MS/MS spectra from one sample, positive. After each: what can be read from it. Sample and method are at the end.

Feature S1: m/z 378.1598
1. mz[349.0559] = 26
2. mz[342.0671] = 21
3. mz[331.0660] = 16
4. mz[313.1998] = 17
5. mz[307.0348] = 19
6. mz[304.0325] = 20
7. mz[289.0798] = 22 "C18H10FN2O+"
8. mz[283.1514] = 26 "C19H20FO+"
9. mz[281.0888] = 18
10. mz[279.2200] = 20
11. mz[279.0920] = 65
12. mz[270.0661] = 25 "C14H9FN3O2+"
13. mz[262.0857] = 39
14. mz[261.0850] = 100 "C17H10FN2+"
15. mz[260.0713] = 22 "C17H10NO2+"
16. mz[136.9677] = 23
17. mz[112.0186] = 21
18. mz[110.8441] = 18
Annotation: Tentative composition C22H21FN3O2+. Estimated probability 0.83. tR 319 s.

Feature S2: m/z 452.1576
1. mz[392.1469] = 29
2. mz[291.3618] = 11
3. mz[259.1222] = 13 "C18H15N2+"
4. mz[250.0872] = 14 "C16H12NO2+"
5. mz[244.1125] = 19 "C18H14N+"
6. mz[243.1112] = 17 "C14H15N2O2+"
7. mz[234.1265] = 11
8. mz[233.1205] = 18
9. mz[232.1110] = 18
10. mz[231.1041] = 18 "C14H15O3+"
11. mz[222.0930] = 20 "C15H12NO+"
12. mz[220.1134] = 13 "C16H14N+"
13. mz[219.0986] = 18
14. mz[218.0976] = 100 "C16H12N+"
15. mz[217.0915] = 14
16. mz[203.0452] = 17 "C10H7N2O3+"
17. mz[169.0759] = 22 "C11H9N2+"
18. mz[146.0255] = 38
Annotation: Tentative composition C27H22N3O4+. Estimated probability 0.58. tR 320 s.
Structure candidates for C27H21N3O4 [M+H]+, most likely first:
21% Cc1ccc(C2c3[nH]c4ccccc4c3CC3C(=O)N(c4ccccc4C(=O)O)C(=O)N32)cc1
14% Cc1cccc(C2c3[nH]c4ccccc4c3CC3C(=O)N(c4ccccc4C(=O)O)C(=O)N32)c1
10% Cc1ccccc1C1c2[nH]c3ccccc3c2CC2C(=O)N(c3ccccc3C(=O)O)C(=O)N21
8% COC(=O)c1ccccc1N1C(=O)C2Cc3c([nH]c4ccccc34)C(c3ccccc3)N2C1=O
47% none of these

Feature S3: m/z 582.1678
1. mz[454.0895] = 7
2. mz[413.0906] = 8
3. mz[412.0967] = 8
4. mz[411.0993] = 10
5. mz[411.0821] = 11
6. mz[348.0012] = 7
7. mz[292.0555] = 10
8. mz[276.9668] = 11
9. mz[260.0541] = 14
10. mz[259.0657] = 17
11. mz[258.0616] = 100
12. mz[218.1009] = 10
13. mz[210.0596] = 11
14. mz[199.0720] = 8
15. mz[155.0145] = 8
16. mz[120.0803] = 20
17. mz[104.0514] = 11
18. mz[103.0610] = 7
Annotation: Mass differences fit C12H20O10 to 258.0616. tR 307 s.

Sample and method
MS platform: maXis
Method: Bruker maXis qTOF, positive ESI, C18 reversed phase LC-MS/MS
Material: natural product library compound MLS001160036
Run type: standard
Project: NIH Natural Products Library
